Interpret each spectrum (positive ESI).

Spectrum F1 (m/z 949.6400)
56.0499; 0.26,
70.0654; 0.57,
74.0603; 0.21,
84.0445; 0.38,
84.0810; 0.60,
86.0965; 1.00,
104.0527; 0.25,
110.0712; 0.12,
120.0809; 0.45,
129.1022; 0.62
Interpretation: Low-mass fragments fit 129.1022 C6H13N2O+, 120.0809 C8H10N+, 110.0712 C5H8N3+, 86.0965 C5H12N+, 84.0810 C5H10N+, 84.0445 C4H6NO+, 74.0603 C3H8NO+, 70.0654 C4H8N+, 56.0499 C3H6N+. Possible markers: 120.0809 (phenylalanine immonium), 86.0965 (leucine or isoleucine immonium), 84.0810 (lysine or pipecolate immonium). No confident formula. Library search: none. tR 4.1 min.

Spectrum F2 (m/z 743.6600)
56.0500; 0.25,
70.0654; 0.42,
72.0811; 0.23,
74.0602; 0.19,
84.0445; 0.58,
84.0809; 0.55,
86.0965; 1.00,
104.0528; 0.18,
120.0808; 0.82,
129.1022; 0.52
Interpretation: Low-mass fragments fit 129.1022 C6H13N2O+, 120.0808 C8H10N+, 86.0965 C5H12N+, 84.0809 C5H10N+, 84.0445 C4H6NO+, 74.0602 C3H8NO+, 72.0811 C4H10N+, 70.0654 C4H8N+, 56.0500 C3H6N+. Possible markers: 120.0808 (phenylalanine immonium), 86.0965 (leucine or isoleucine immonium), 84.0809 (lysine or pipecolate immonium). No confident formula. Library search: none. tR 4.1 min.

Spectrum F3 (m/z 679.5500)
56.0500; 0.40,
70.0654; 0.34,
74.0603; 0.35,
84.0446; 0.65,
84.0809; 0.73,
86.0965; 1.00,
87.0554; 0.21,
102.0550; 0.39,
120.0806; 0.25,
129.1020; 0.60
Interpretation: Low-mass fragments fit 129.1020 C6H13N2O+, 120.0806 C8H10N+, 102.0550 C4H8NO2+, 87.0554 C3H7N2O+, 86.0965 C5H12N+, 84.0809 C5H10N+, 84.0446 C4H6NO+, 74.0603 C3H8NO+, 70.0654 C4H8N+, 56.0500 C3H6N+. Possible markers: 120.0806 (phenylalanine immonium), 86.0965 (leucine or isoleucine immonium), 84.0809 (lysine or pipecolate immonium). No confident formula. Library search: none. tR 4.3 min.

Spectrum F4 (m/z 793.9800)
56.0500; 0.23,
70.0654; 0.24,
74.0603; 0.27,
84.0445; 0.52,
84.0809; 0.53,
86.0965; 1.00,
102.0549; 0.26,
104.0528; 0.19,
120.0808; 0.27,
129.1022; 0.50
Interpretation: Low-mass fragments fit 129.1022 C6H13N2O+, 120.0808 C8H10N+, 102.0549 C4H8NO2+, 86.0965 C5H12N+, 84.0809 C5H10N+, 84.0445 C4H6NO+, 74.0603 C3H8NO+, 70.0654 C4H8N+, 56.0500 C3H6N+. Possible markers: 120.0808 (phenylalanine immonium), 86.0965 (leucine or isoleucine immonium), 84.0809 (lysine or pipecolate immonium). No confident formula. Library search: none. tR 4.3 min.

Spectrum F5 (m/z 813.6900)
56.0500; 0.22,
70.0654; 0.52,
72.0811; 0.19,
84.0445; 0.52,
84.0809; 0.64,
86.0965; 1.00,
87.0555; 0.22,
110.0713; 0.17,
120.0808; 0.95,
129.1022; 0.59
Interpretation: Low-mass fragments fit 129.1022 C6H13N2O+, 120.0808 C8H10N+, 110.0713 C5H8N3+, 87.0555 C3H7N2O+, 86.0965 C5H12N+, 84.0809 C5H10N+, 84.0445 C4H6NO+, 72.0811 C4H10N+, 70.0654 C4H8N+, 56.0500 C3H6N+. Possible markers: 120.0808 (phenylalanine immonium), 110.0713 (histidine immonium), 86.0965 (leucine or isoleucine immonium). No confident formula. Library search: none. tR 4.3 min.

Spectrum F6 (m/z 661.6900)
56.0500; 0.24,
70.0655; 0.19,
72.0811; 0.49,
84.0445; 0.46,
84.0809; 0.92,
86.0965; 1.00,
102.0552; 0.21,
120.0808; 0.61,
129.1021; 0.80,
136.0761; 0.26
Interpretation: Low-mass fragments fit 136.0761 C8H10NO+, 129.1021 C6H13N2O+, 120.0808 C8H10N+, 102.0552 C4H8NO2+, 86.0965 C5H12N+, 84.0809 C5H10N+, 84.0445 C4H6NO+, 72.0811 C4H10N+, 70.0655 C4H8N+, 56.0500 C3H6N+. Possible markers: 136.0761 (tyrosine immonium), 120.0808 (phenylalanine immonium), 86.0965 (leucine or isoleucine immonium). No confident formula. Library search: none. tR 4.3 min.

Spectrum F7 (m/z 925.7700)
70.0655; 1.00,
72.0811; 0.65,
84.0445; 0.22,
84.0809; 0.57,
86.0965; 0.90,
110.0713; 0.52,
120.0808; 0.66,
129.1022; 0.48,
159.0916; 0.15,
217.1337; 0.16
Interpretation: Low-mass fragments fit 159.0916 C10H11N2+, 129.1022 C6H13N2O+, 120.0808 C8H10N+, 110.0713 C5H8N3+, 86.0965 C5H12N+, 84.0809 C5H10N+, 84.0445 C4H6NO+, 72.0811 C4H10N+, 70.0655 C4H8N+. Possible markers: 159.0916 (tryptophan immonium), 120.0808 (phenylalanine immonium), 110.0713 (histidine immonium). No confident formula. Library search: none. tR 4.6 min.

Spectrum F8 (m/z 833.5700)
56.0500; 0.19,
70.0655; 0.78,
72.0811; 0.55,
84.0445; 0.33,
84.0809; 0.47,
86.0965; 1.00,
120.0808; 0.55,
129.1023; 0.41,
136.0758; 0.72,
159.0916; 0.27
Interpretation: Low-mass fragments fit 159.0916 C10H11N2+, 136.0758 C8H10NO+, 129.1023 C6H13N2O+, 120.0808 C8H10N+, 86.0965 C5H12N+, 84.0809 C5H10N+, 84.0445 C4H6NO+, 72.0811 C4H10N+, 70.0655 C4H8N+, 56.0500 C3H6N+. Possible markers: 159.0916 (tryptophan immonium), 136.0758 (tyrosine immonium), 120.0808 (phenylalanine immonium). No confident formula. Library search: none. tR 4.8 min.

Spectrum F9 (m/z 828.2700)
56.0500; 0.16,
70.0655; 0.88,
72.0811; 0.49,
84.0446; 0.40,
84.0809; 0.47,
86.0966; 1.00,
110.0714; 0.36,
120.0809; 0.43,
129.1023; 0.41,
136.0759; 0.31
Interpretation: Low-mass fragments fit 136.0759 C8H10NO+, 129.1023 C6H13N2O+, 120.0809 C8H10N+, 110.0714 C5H8N3+, 86.0966 C5H12N+, 84.0809 C5H10N+, 84.0446 C4H6NO+, 72.0811 C4H10N+, 70.0655 C4H8N+, 56.0500 C3H6N+. Possible markers: 136.0759 (tyrosine immonium), 120.0809 (phenylalanine immonium), 110.0714 (histidine immonium). No confident formula. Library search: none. tR 4.8 min.

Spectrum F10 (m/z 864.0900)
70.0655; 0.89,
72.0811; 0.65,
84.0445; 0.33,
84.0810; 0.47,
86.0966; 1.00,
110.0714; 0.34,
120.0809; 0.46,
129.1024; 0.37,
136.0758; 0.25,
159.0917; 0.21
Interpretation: Low-mass fragments fit 159.0917 C10H11N2+, 136.0758 C8H10NO+, 129.1024 C6H13N2O+, 120.0809 C8H10N+, 110.0714 C5H8N3+, 86.0966 C5H12N+, 84.0810 C5H10N+, 84.0445 C4H6NO+, 72.0811 C4H10N+, 70.0655 C4H8N+. Possible markers: 159.0917 (tryptophan immonium), 136.0758 (tyrosine immonium), 120.0809 (phenylalanine immonium). No confident formula. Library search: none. tR 4.8 min.

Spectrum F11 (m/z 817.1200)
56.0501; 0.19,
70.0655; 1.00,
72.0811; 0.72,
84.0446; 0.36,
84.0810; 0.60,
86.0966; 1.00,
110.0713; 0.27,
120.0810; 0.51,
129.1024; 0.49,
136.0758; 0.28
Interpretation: Low-mass fragments fit 136.0758 C8H10NO+, 129.1024 C6H13N2O+, 120.0810 C8H10N+, 110.0713 C5H8N3+, 86.0966 C5H12N+, 84.0810 C5H10N+, 84.0446 C4H6NO+, 72.0811 C4H10N+, 70.0655 C4H8N+, 56.0501 C3H6N+. Possible markers: 136.0758 (tyrosine immonium), 120.0810 (phenylalanine immonium), 110.0713 (histidine immonium). No confident formula. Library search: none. tR 4.9 min.

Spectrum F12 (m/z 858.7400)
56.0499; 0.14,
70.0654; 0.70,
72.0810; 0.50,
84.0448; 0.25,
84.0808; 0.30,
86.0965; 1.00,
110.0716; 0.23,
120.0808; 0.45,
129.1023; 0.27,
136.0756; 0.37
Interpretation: Low-mass fragments fit 136.0756 C8H10NO+, 129.1023 C6H13N2O+, 120.0808 C8H10N+, 110.0716 C5H8N3+, 86.0965 C5H12N+, 84.0808 C5H10N+, 84.0448 C4H6NO+, 72.0810 C4H10N+, 70.0654 C4H8N+, 56.0499 C3H6N+. Possible markers: 136.0756 (tyrosine immonium), 120.0808 (phenylalanine immonium), 110.0716 (histidine immonium). No confident formula. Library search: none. tR 5.6 min.

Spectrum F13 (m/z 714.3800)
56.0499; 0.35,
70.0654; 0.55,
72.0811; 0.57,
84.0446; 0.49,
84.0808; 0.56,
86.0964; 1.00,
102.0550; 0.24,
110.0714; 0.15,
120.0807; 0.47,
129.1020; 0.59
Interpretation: Low-mass fragments fit 129.1020 C6H13N2O+, 120.0807 C8H10N+, 110.0714 C5H8N3+, 102.0550 C4H8NO2+, 86.0964 C5H12N+, 84.0808 C5H10N+, 84.0446 C4H6NO+, 72.0811 C4H10N+, 70.0654 C4H8N+, 56.0499 C3H6N+. Possible markers: 120.0807 (phenylalanine immonium), 110.0714 (histidine immonium), 86.0964 (leucine or isoleucine immonium). No confident formula. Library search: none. tR 6.4 min.

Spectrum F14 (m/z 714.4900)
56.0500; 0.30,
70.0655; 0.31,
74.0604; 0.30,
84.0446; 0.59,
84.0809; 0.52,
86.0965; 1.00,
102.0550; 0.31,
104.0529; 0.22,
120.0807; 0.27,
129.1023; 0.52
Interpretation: Low-mass fragments fit 129.1023 C6H13N2O+, 120.0807 C8H10N+, 102.0550 C4H8NO2+, 86.0965 C5H12N+, 84.0809 C5H10N+, 84.0446 C4H6NO+, 74.0604 C3H8NO+, 70.0655 C4H8N+, 56.0500 C3H6N+. Possible markers: 120.0807 (phenylalanine immonium), 86.0965 (leucine or isoleucine immonium), 84.0809 (lysine or pipecolate immonium). Ranked ion formulas (unconfirmed): C41H68N3O5S+ 0.19. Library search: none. tR 12.0 min.

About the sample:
Organism or sample type: Mus musculus
Acquired on: Q Exactive
Study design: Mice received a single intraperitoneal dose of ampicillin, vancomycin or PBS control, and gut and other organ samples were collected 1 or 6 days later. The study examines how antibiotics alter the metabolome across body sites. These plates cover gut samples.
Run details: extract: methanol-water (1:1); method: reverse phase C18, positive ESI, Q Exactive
Dataset: ABX 3D Mouse Plates 1-16
Tags: 3DMouse
